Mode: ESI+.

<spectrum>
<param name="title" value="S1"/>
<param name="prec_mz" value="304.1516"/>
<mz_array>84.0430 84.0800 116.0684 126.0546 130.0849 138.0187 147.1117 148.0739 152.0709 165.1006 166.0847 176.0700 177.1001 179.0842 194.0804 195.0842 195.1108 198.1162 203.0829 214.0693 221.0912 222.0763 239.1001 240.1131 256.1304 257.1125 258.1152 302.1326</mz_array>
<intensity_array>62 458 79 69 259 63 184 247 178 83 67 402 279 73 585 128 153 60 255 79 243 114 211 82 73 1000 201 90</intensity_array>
<ann>"" "C5H10N+" "" "C6H8NO2+" "C6H12NO2+" "C6H4NO3+" "" "" "C8H10NO2+" "" "C9H12NO2+" "C10H10NO2+" "" "C14H11+" "C10H12NO3+" "" "" "" "" "" "" "" "" "" "C14H19NNaO2+" "C14H18NaO3+" "" ""</ann>
</spectrum>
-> Best ion formula, uncertain: C15H23NNaO4+. RT 0.3 min.

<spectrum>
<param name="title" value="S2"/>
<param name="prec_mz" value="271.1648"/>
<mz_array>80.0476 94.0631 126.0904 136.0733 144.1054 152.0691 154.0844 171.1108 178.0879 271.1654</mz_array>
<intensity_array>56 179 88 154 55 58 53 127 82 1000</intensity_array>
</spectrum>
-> Best ion formula, uncertain: C13H23N2O4+. This scan alone may not settle the call. RT 2.1 min.

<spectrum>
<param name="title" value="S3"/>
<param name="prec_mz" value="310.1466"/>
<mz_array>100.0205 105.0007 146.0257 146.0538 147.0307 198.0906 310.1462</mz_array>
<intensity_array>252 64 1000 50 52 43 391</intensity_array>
<ann>"C4H6NS+" "C3H5O2S+" "C5H8NO2S+" "" "" "C13H12NO+" "C16H24NO3S+ (precursor)"</ann>
</spectrum>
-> Ion C16H24NO3S+, likely [M+H]+ of C16H23NO3S; structure open. Likely class: Carboxylic acids and derivatives. This scan alone may not settle the call. RT 2.4 min.
Possible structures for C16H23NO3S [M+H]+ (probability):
  CCC(C)(C)c1ccc(OCC2NC(C(=O)O)CS2)cc1, p=0.13
  Cc1ccc(C(C)(C)C)c(OCC2NC(C(=O)O)CS2)c1, p=0.03
  other, p=0.84

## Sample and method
Organism: Mus musculus
Instrument: maXis
Material: fecal pellet
Method: C18 UHPLC maXis positive
Treatment: control (no stimulation)
Time: post-injection day 5
Genotype: TH-Cre
Latitude and longitude as deposited: 34.15 N, 118.14 W
Extract: 50% methanol
Dataset: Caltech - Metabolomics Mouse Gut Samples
